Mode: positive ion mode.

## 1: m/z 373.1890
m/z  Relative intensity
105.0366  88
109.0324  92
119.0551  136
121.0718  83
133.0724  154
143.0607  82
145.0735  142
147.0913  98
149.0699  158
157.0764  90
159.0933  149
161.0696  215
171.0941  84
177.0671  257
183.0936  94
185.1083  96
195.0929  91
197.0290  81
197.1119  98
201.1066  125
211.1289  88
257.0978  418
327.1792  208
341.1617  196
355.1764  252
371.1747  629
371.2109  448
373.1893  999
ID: Precursor loses CH4O to 341.1617. By mass alone: 157.0764 C10H9N2+, 143.0607 C9H7N2+. tR 3.7 min.

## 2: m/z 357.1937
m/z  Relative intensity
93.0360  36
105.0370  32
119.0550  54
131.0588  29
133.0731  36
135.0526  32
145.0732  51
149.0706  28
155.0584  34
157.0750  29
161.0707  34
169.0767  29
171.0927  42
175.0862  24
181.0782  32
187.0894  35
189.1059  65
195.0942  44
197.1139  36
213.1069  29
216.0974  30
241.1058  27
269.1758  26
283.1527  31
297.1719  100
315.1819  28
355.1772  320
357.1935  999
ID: Precursor loses C2H4O2 to 297.1719. tR 3.6 min.

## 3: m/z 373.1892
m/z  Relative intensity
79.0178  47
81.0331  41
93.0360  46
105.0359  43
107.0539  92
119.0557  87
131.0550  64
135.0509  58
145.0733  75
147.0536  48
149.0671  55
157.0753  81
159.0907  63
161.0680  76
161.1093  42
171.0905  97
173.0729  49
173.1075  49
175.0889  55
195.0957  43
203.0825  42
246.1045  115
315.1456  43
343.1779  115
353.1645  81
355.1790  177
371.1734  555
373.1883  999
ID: Precursor loses H2O to 355.1790, CH2O to 343.1779. By mass alone: 81.0331 C5H5O+, 79.0178 C5H3O+. Tentative formulas, best first: C17H30N2O5P+ (51% of fragment height). tR 3.6 min.

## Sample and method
Sample origin: Sarcophyton glaucum
Mass spectrometer: maXis
Study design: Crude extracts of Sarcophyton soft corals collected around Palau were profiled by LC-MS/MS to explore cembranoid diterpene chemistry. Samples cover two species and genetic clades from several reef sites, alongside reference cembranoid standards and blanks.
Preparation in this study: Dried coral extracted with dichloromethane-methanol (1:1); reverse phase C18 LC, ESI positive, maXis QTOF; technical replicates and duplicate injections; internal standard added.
Method: C18 reverse phase, ESI positive, maXis
Material: soft coral crude extract
Extract: dichloromethane-methanol (1:1)
Strain: S. glaucum clade D
Latitude and longitude as deposited: 7.70 N, 134.56 E
Dataset: Sarcophyton coral samples from Palau
